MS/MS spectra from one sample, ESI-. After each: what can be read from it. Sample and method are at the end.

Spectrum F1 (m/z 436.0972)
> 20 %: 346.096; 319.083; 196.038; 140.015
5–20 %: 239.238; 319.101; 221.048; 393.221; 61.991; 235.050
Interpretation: Ranked ion formulas (unconfirmed): C21H23ClNO5S- (77% of fragment height). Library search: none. The spectrum may be mixed. RT 3.3 min. CE 30.

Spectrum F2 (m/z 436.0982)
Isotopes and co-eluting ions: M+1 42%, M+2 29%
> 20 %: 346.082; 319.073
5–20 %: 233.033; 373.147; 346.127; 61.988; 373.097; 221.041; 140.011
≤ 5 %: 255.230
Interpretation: Ranked ion formulas (unconfirmed): C21H23ClNO5S- (85% of fragment height). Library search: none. RT 3.3 min. CE 30.

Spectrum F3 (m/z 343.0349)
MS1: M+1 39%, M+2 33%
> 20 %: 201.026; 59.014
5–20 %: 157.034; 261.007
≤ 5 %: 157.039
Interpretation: Fragments with one fitting formula: 59.014 C2H3O2-. No confident formula. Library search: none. RT 3.3 min. CE 30.

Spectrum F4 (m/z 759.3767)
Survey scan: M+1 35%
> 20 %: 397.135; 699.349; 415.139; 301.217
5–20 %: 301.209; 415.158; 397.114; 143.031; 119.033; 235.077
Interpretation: No confident formula. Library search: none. RT 3.4 min. CE 30.

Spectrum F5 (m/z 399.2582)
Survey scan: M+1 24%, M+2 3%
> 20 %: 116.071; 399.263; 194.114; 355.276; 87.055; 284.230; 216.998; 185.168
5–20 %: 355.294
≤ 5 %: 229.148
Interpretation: Fragments with one fitting formula: 116.071 C5H10NO2-, 87.055 C3H7N2O-. No confident formula. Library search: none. RT 3.4 min. CE 30.

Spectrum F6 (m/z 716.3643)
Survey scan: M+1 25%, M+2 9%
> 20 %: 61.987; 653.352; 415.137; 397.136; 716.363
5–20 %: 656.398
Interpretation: Ranked ion formulas (unconfirmed): C39H58NO7S2- (100% of fragment height). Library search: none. RT 3.4 min. CE 30.

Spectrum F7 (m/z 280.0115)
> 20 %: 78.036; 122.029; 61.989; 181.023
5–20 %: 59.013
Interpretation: Ranked ion formulas (unconfirmed): C8H10NO8S- (100% of fragment height). Assuming C8H10NO8S-: fragment formulas: 78.036 C5H4N-, 59.013 C2H3O2-. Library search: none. RT 3.4 min. CE 30.

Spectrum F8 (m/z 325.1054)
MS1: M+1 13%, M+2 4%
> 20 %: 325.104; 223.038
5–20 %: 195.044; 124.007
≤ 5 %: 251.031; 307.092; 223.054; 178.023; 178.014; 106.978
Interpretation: Likely CC(C)(CO)C(O)C(=O)NCCC(=O)NCCS(=O)(=O)O (C11H22N2O7S, [M-H]-). Likely class: Carboxylic acids and derivatives. (p = 0.72). RT 3.4 min. CE 30.
Candidates for C11H22N2O7S [M-H]-, with the chance of each: CC(C)(CO)C(O)C(=O)NCCC(=O)NCCS(=O)(=O)O 0.72; not listed 0.28
Peaks: 124.007 C2H6NO3S- taurine; 195.044 C5H11N2O4S-; 223.038 C6H11N2O5S-; 223.054 C10H11N2O2S-; 251.031 C7H11N2O6S-; 325.104 precursor

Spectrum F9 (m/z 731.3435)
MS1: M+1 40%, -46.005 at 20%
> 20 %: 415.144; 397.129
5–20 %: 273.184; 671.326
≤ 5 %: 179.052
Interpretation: Tentative composition C35H55O16-. (p = 0.65). RT 3.4 min. CE 30.
Peaks: 273.184 C18H25O2-; 397.129 C22H21O7-; 415.144 C15H27O13-; 671.326 C33H51O14-

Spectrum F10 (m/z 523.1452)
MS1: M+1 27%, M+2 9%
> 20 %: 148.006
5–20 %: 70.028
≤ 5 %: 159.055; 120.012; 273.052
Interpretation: Fragments with one fitting formula: 70.028 C3H4NO-. Ranked ion formulas (unconfirmed): C16H31N2O15S- (100% of fragment height). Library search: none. RT 3.4 min. CE 30.

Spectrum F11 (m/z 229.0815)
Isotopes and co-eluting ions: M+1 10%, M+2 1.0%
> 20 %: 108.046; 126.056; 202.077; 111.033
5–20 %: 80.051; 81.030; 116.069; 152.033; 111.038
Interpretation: Tentative composition C9H13N2O5-. (p = 0.51). RT 3.4 min. CE 30.
Peaks: 80.051 C5H6N-; 108.046 C6H6NO-; 126.056 C6H8NO2-

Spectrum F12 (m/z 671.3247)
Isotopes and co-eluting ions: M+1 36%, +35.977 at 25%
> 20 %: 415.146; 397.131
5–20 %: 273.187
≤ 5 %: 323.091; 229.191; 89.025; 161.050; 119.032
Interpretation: Tentative composition C33H51O14-. RT 3.5 min. CE 30.
Peaks: 273.187 C18H25O2-; 323.091 C19H15O5-; 397.131 C15H25O12-; 415.146 C15H27O13-

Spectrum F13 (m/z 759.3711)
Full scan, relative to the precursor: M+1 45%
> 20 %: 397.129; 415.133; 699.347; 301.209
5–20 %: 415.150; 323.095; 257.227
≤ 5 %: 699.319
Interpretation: Mass differences fit C2H4O2 to 699.347. Ranked ion formulas (unconfirmed): C37H60O14P- (100% of fragment height). Top candidate: [M-H]- of C37H61O14P. Assuming C37H60O14P-: main product ions: 699.347 C35H56O12P-, 257.227 C19H29-. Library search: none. RT 3.5 min. CE 30.

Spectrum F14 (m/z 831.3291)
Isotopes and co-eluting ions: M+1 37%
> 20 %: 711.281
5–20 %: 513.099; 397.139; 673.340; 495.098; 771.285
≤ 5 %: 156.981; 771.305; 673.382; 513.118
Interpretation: Tentative composition C38H55O20-. A better scan would help confirm this. (p = 0.81). RT 3.5 min. CE 30.
Peaks: 397.139 C15H25O12-; 495.098 C18H23O16-; 513.099 C14H25O20-; 711.281 C34H47O16-

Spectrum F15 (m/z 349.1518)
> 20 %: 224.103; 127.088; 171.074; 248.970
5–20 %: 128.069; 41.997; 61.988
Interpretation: Ranked ion formulas (unconfirmed): C16H21N4O5- (82% of fragment height). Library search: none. RT 3.5 min. CE 30.

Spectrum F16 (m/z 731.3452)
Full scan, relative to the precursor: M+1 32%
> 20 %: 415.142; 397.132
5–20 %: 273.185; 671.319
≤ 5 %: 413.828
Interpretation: Tentative composition C35H55O16-. RT 3.5 min. CE 30.
Peaks: 273.185 C18H25O2-; 415.142 C15H27O13-; 671.319 C33H51O14-

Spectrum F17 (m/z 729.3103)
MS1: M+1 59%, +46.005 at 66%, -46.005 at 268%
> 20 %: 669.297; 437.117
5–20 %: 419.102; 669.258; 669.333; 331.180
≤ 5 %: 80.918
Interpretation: Ranked ion formulas (unconfirmed): C39H45N4O10- (95% of fragment height). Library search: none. RT 3.5 min. CE 30.

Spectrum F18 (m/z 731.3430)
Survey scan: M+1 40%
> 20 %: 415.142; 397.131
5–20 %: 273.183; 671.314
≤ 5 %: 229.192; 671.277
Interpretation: Tentative composition C35H55O16-. RT 3.5 min. CE 30.
Peaks: 273.183 C18H25O2-; 415.142 C15H27O13-

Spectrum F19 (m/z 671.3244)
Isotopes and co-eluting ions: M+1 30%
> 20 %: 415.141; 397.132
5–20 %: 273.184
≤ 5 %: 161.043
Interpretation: Tentative composition C33H51O14-. RT 3.5 min. CE 30.
Peaks: 273.184 C18H25O2-; 397.132 C15H25O12-; 415.141 C15H27O13-

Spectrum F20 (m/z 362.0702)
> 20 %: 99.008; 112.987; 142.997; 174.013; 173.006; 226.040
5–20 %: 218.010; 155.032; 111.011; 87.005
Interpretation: Fragments with one fitting formula: 142.997 C5H3O5-. No confident formula. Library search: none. RT 3.5 min. CE 30.

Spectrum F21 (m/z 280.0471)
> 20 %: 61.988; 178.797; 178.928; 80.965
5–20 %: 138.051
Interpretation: Tentative composition C9H14NO7S-. A better scan would help confirm this. (p = 0.83). RT 3.6 min. CE 30.
Peaks: 80.965 HO3S-

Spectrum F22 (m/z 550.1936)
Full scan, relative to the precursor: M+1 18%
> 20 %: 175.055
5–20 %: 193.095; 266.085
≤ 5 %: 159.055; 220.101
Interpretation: Ranked ion formulas (unconfirmed): C23H36NO12S- (100% of fragment height). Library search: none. RT 3.6 min. CE 30.

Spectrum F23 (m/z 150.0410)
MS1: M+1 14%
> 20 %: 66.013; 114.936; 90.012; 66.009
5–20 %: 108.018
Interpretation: Tentative composition C5H4N5O-. Some main peaks are unassigned, so the spectrum may be mixed. RT 3.6 min. CE 30.

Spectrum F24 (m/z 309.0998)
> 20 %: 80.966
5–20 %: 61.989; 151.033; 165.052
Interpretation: Tentative composition C12H21O7S-. (p = 0.51). RT 3.6 min. CE 30.
Peaks: 80.966 HO3S-

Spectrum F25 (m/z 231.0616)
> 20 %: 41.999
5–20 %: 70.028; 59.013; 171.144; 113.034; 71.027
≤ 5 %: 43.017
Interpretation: C8H11N2O6-; most likely C8H12N2O6 as [M-H]-. No structure assigned. Likely class: Carboxylic acids and derivatives. (p = 0.77). RT 3.6 min. CE 30.
Peaks: 41.999 CNO-; 59.013 C2H3O2-; 70.028 C3H4NO-; 71.027 C2H3N2O-; 113.034 C4H5N2O2-

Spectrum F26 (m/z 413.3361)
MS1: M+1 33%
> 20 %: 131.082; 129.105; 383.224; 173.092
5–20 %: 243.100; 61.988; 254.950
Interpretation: Ranked ion formulas (unconfirmed): C23H45N2O4- (65% of fragment height). Assuming C23H45N2O4-: assigned ions: 173.092 C7H13N2O3-, 131.082 C5H11N2O2-, 129.105 C6H13N2O-. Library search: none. RT 3.6 min. CE 30.

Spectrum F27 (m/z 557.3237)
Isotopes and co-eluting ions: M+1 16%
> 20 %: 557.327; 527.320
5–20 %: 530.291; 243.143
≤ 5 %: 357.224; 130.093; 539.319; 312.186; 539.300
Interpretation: C25H45N6O8-; most likely C25H46N6O8 as [M-H]-. No structure assigned. (p = 0.77). RT 3.6 min. CE 30.
Peaks: 527.320 C24H43N6O7-; 557.327 precursor

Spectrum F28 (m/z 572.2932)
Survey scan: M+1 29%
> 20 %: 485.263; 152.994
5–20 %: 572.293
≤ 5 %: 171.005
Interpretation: Tentatively the lipid LPS 22:4 (C28H48NO9P, [M-H]-). (p = 0.55). RT 3.6 min. CE 30.
Peaks: 152.994 C3H6O5P-; 485.263 C25H42O7P-; 572.293 precursor

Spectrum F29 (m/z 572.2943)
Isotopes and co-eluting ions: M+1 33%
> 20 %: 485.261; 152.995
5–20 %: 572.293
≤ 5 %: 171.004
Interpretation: The ion is C28H47NO9P-. RT 3.7 min. CE 30.

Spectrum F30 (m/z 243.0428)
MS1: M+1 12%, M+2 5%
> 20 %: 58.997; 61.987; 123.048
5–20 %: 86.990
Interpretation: The ion is C9H11N2O4S-. Likely class: Carboxylic acids and derivatives. A better scan would help confirm this. (p = 0.93). RT 3.7 min. CE 30.
Peaks: 58.997 C2H3S-; 86.990 C3H3OS-

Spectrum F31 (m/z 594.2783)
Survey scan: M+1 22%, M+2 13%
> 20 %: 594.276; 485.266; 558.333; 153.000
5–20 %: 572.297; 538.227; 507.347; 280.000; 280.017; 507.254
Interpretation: Tentatively the lipid LPS 22:4 (C28H48NO9P, [M+Na-2H]-). Another ion of the same compound would help confirm this. (p = 0.51). RT 3.7 min. CE 30.

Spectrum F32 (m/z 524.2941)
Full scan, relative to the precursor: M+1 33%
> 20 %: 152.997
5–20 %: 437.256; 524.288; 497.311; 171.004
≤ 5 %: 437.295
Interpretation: Likely the lipid LPS 18:0 (C24H48NO9P, [M-H]-). A better scan would help confirm this. (p = 0.77). RT 3.7 min. CE 30.
Peaks: 152.997 C3H6O5P-; 171.004 C3H8O6P-

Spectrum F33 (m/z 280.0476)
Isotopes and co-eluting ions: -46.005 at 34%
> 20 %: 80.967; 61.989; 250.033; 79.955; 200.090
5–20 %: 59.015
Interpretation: Mass differences fit SO3 to 200.090. Fragments with one fitting formula: 59.015 C2H3O2-. No confident formula. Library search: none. RT 3.8 min. CE 30.

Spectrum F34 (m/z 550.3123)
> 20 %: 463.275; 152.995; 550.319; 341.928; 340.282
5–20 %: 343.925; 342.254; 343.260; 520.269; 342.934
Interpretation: Tentative composition C26H49NO9P-. RT 3.8 min. CE 30.

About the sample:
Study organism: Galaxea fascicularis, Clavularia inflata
Acquired on: ABI Sciex 6600 TripleTOF
Treatment: control (27 °C)
Material: whole coral holobiont
Method: HILIC, negative mode
Time: 72 h
Run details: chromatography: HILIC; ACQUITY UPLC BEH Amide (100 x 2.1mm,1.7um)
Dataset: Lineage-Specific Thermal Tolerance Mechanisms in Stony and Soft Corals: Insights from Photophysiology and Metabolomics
